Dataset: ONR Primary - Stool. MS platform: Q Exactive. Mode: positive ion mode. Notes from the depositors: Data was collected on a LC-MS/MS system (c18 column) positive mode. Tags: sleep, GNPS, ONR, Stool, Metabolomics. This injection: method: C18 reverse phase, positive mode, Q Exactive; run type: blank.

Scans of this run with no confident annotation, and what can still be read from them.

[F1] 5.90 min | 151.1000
68.050 / 8% = C4H6N+ (C3H5N3 lost)
69.045 / 20% = C3H5N2+ (C4H6N2 lost)
77.999 / 10%
83.060 / 14% = C4H7N2+ (C3H4N2 lost)
87.004 / 49%
88.004 / 35%
93.045 / 49% = C5H5N2+ (C2H6N2 lost)
97.010 / 19%
109.076 / 39% = C6H9N2+ (CH2N2 lost)
110.060 / 16%
110.071 / 55% = C5H8N3+ (C2H3N lost)
110.084 / 9%
111.056 / 12%
111.067 / 18% = C4H7N4+ (C3H4 lost)
113.963 / 13%
123.091 / 9%
124.087 / 18% = C6H10N3+ (HCN lost)
133.076 / 17%
134.071 / 100% = C7H8N3+ (NH3 lost)
135.055 / 11%
135.066 / 9% = C6H7N4+ (CH4 lost)
151.098 / 66% = precursor
Annotation: Tentative composition C7H11N4+. (p = 0.85)

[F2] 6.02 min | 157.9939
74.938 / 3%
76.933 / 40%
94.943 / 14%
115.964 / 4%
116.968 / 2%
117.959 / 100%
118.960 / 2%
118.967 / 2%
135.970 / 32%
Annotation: Likely inorganic or metal-containing ion. (p = 0.80)

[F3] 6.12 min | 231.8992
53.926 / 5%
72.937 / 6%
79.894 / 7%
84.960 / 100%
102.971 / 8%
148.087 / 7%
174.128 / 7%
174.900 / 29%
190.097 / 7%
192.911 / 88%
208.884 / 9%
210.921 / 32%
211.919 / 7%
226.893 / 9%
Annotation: Likely inorganic or metal-containing ion. (p = 0.80)

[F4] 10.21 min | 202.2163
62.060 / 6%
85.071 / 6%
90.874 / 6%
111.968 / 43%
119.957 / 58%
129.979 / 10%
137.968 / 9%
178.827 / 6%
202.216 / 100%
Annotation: Likely inorganic or metal-containing ion. (p = 0.80)

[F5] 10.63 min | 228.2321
74.060 / 3% = C3H8NO+
88.075 / 5% = C4H10NO+
98.890 / 2%
102.091 / 5% = C5H12NO+
116.107 / 3% = C6H14NO+
163.967 / 3%
212.062 / 3%
228.232 / 100% = precursor
Annotation: Tentatively Tetradecanamide, CCCCCCCCCCCCCC(N)=O or a related isomer (C14H29NO, [M+H]+). (p = 0.69).
Candidates for C14H29NO [M+H]+, with the chance of each: 69% Tetradecanamide, CCCCCCCCCCCCCC(N)=O | 4% N-methyltridecanamide, CCCCCCCCCCCCC(=O)NC | 27% not listed

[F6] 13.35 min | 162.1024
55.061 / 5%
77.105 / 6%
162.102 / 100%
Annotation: Composition C9H12N3+; not identified further. This scan alone may not settle the call.

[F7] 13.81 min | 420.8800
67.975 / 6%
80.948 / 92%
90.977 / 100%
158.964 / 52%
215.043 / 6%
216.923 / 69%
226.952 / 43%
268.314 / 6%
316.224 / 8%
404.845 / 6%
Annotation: Likely inorganic or metal-containing ion. (p = 0.80)

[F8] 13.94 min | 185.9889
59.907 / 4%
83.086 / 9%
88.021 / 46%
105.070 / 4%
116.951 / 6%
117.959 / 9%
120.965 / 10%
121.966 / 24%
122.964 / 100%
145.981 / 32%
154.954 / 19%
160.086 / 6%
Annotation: Likely inorganic or metal-containing ion. (p = 0.80)

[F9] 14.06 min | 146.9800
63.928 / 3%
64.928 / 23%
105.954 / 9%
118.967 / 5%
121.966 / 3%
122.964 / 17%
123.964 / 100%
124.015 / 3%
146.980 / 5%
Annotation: Likely inorganic or metal-containing ion. (p = 0.80)
